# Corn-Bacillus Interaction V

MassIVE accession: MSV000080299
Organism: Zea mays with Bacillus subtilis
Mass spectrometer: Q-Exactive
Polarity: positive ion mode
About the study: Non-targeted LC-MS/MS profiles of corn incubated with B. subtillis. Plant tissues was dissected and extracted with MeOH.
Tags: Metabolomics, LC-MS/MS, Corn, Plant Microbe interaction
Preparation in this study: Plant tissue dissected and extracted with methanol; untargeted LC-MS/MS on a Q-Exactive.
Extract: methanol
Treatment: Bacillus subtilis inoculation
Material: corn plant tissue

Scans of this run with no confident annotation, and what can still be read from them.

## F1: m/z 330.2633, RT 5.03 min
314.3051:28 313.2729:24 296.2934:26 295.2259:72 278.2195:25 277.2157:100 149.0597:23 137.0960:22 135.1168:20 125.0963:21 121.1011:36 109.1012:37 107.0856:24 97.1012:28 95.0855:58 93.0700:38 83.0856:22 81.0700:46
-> [M+NH4]+ of C18H32O4; a weak lead is CCCCCC1OC1CC1OC1CCCCCCCC(=O)O or something close to it. Confidence 0.51.
Fragment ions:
81.0700: C6H9+
83.0856: C6H11+
93.0700: C7H9+
95.0855: C7H11+
97.1012: C7H13+
107.0856: C8H11+
109.1012: C8H13+
121.1011: C9H13+
125.0963: C8H13O+
135.1168: C10H15+
137.0960: C9H13O+
149.0597: C9H9O2+
277.2157: C18H29O2+ loss of 2 H2O + NH3
295.2259: C18H31O3+ loss of H2O + NH3
Possible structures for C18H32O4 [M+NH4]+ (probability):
CCCCCC1OC1CC1OC1CCCCCCCC(=O)O (0.41)
not listed (0.59)

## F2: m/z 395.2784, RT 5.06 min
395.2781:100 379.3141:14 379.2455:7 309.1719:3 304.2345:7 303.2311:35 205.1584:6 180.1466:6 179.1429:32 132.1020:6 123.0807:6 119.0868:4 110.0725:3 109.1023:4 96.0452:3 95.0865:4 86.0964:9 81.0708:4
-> Small ions: 109.1023 C8H13+, 96.0452 C5H6NO+, 95.0865 C7H11+, 86.0964 C5H12N+, 81.0708 C6H9+. Commonly read as 86.0964 (leucine or isoleucine immonium), though other structures fit. Formula: undetermined. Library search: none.

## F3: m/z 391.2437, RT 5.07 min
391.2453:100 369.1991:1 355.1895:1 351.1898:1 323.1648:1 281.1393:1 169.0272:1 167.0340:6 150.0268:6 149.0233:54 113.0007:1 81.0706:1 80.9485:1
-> Ion formula probably C21H36NaO5+. Confidence 0.72.
Fragment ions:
149.0233: C8H5O3+
167.0340: C8H7O4+
391.2453: precursor

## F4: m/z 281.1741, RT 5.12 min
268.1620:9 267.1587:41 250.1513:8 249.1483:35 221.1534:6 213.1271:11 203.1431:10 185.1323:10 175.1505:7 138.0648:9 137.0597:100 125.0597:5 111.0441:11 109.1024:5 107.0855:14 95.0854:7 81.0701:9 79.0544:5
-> C16H25O4+; most likely C16H24O4 as [M+H]+. No structure assigned. Confidence 0.85.
Fragment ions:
79.0544: C6H7+
81.0701: C6H9+
95.0854: C7H11+
107.0855: C8H11+
109.1024: C8H13+
111.0441: C6H7O2+
125.0597: C7H9O2+
137.0597: C8H9O2+
185.1323: C14H17+ loss of C2H8O4
203.1431: C14H19O+ loss of C2H6O3
213.1271: C15H17O+ loss of CH8O3
221.1534: C14H21O2+ loss of C2H4O2
249.1483: C15H21O3+ loss of CH4O
267.1587: C15H23O4+ loss of CH2

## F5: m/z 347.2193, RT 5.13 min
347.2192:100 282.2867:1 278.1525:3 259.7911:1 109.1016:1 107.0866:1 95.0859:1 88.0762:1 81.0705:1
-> Ion formula C19H32NaO4+; adduct and structure open. A better scan would help confirm this.

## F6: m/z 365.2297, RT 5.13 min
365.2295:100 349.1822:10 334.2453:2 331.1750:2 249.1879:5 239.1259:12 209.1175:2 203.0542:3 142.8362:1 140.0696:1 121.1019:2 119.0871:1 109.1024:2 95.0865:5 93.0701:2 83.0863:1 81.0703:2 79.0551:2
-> Ion formula probably C19H34NaO5+. A better scan would help confirm this. Confidence 0.72.
Fragment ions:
79.0551: C6H7+
81.0703: C6H9+
83.0863: C6H11+
93.0701: C7H9+
95.0865: C7H11+
109.1024: C8H13+
121.1019: C9H13+
209.1175: C12H17O3+
239.1259: C11H20NaO4+
365.2295: precursor
Possible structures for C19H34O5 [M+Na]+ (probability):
methyl 8-[5-[(Z)-oct-2-enyl]-1,2,4-trioxolan-3-yl]octanoate, CCCCCC=CCC1OOC(CCCCCCCC(=O)OC)O1 (0.13)
not listed (0.87)

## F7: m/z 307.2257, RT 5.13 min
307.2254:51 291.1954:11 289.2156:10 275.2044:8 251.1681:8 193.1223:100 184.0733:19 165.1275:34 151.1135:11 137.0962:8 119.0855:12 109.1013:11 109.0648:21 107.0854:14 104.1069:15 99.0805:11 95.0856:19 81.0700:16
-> C19H31O3+; most likely C19H30O3 as [M+H]+. No structure assigned. Confidence 0.80.
Fragment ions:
81.0700: C6H9+
95.0856: C7H11+
99.0805: C6H11O+
107.0854: C8H11+
109.0648: C7H9O+
109.1013: C8H13+
119.0855: C9H11+
137.0962: C9H13O+
165.1275: C11H17O+
193.1223: C12H17O2+
289.2156: C19H29O2+ loss of H2O
291.1954: C18H27O3+ loss of CH4
307.2254: precursor

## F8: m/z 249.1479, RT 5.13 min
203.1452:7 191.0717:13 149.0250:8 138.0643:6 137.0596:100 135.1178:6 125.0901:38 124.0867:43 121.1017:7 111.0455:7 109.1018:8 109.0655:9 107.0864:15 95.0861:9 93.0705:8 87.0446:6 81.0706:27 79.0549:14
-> C15H21O3+; most likely C15H20O3 as [M+H]+. No structure assigned. Confidence 0.78.
Fragment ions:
79.0549: C6H7+
81.0706: C6H9+
87.0446: C4H7O2+
93.0705: C7H9+
95.0861: C7H11+
107.0864: C8H11+
109.0655: C7H9O+
109.1018: C8H13+
121.1017: C9H13+
135.1178: C10H15+
137.0596: C8H9O2+
191.0717: C11H11O3+ loss of C4H10

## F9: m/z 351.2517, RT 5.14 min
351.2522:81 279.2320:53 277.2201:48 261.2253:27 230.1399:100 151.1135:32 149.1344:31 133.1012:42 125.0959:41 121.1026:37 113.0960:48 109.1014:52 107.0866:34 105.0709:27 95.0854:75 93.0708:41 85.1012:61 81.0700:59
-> Ion formula probably C21H35O4+. Confidence 0.57.
Fragment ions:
81.0700: C6H9+
85.1012: C6H13+
93.0708: C7H9+
95.0854: C7H11+
105.0709: C8H9+
107.0866: C8H11+
109.1014: C8H13+
113.0960: C7H13O+
125.0959: C8H13O+
133.1012: C10H13+
279.2320: C18H31O2+ loss of C3H4O2
351.2522: precursor

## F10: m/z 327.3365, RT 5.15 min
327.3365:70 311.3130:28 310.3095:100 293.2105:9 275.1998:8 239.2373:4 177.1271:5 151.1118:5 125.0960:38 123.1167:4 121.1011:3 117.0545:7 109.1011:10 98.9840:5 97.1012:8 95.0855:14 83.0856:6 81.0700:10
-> Ion formula probably C20H43N2O+. The call may need more than this one scan. Confidence 0.65.
Fragment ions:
81.0700: C6H9+
83.0856: C6H11+
95.0855: C7H11+
97.1012: C7H13+
109.1011: C8H13+
123.1167: C9H15+
125.0960: C8H13O+
151.1118: C10H15O+
310.3095: C20H40NO+ loss of NH3
327.3365: precursor

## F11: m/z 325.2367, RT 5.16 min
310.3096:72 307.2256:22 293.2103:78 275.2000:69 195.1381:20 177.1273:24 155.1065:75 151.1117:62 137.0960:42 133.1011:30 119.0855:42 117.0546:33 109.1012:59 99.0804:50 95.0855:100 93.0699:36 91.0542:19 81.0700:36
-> A weak lead: FA 18:3;O2 methyl ester, C19H32O4, [M+H]+. Confidence 0.51.
Fragment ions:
81.0700: C6H9+
91.0542: C7H7+
93.0699: C7H9+
95.0855: C7H11+
99.0804: C6H11O+
109.1012: C8H13+
117.0546: C5H9O3+
119.0855: C9H11+
133.1011: C10H13+
137.0960: C9H13O+
151.1117: C10H15O+
155.1065: C9H15O2+
177.1273: C12H17O+
195.1381: C12H19O2+
275.2000: C18H27O2+ loss of CH6O2
293.2103: C18H29O3+ loss of CH4O
307.2256: C19H31O3+ loss of H2O

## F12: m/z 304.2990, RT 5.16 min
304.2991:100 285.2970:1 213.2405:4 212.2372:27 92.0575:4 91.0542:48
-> [M]+ of C21H38N; a weak lead is Benzododecinium, CCCCCCCCCCCC[N+](C)(C)Cc1ccccc1 or something close to it. Confidence 0.67.
Fragment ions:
91.0542: C7H7+
212.2372: C14H30N+ loss of C7H8
304.2991: precursor
Possible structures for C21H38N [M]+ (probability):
Benzododecinium, CCCCCCCCCCCC[N+](C)(C)Cc1ccccc1 (0.67)
not listed (0.33)

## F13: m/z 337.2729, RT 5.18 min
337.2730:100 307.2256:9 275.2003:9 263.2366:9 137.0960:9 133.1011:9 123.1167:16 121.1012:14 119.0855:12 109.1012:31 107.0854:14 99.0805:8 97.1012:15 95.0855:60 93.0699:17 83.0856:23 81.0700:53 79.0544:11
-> A weak lead: MG 18:2, C21H38O4, [M+H-H2O]+. Confidence 0.58.
Fragment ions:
79.0544: C6H7+
81.0700: C6H9+
83.0856: C6H11+
93.0699: C7H9+
95.0855: C7H11+
97.1012: C7H13+
99.0805: C6H11O+
107.0854: C8H11+
109.1012: C8H13+
119.0855: C9H11+
121.1012: C9H13+
123.1167: C9H15+
133.1011: C10H13+
137.0960: C9H13O+
263.2366: C18H31O+ loss of C3H6O2
275.2003: C18H27O2+ loss of C3H10O
307.2256: C19H31O3+ loss of C2H6
337.2730: precursor

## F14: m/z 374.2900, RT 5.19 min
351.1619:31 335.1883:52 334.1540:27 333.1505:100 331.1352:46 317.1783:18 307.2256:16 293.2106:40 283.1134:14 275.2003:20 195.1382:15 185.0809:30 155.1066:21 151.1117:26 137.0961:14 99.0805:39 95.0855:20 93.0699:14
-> C20H40NO5+; most likely C20H36O5 as [M+NH4]+. No structure assigned. Some main peaks are unassigned, so the spectrum may be mixed.

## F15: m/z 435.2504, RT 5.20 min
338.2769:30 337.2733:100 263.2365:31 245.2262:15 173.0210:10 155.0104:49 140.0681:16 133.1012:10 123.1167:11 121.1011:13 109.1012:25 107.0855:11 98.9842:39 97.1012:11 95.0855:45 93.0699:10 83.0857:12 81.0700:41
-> A weak lead: LPA 18:2, C21H39O7P, [M+H]+. Confidence 0.57.
Fragment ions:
81.0700: C6H9+
83.0857: C6H11+
93.0699: C7H9+
95.0855: C7H11+
97.1012: C7H13+
98.9842: H4O4P+
107.0855: C8H11+
109.1012: C8H13+
121.1011: C9H13+
123.1167: C9H15+
133.1012: C10H13+
155.0104: C3H8O5P+
173.0210: C3H10O6P+
245.2262: C18H29+
263.2365: C18H31O+
337.2733: C21H37O3+ loss of H3PO4
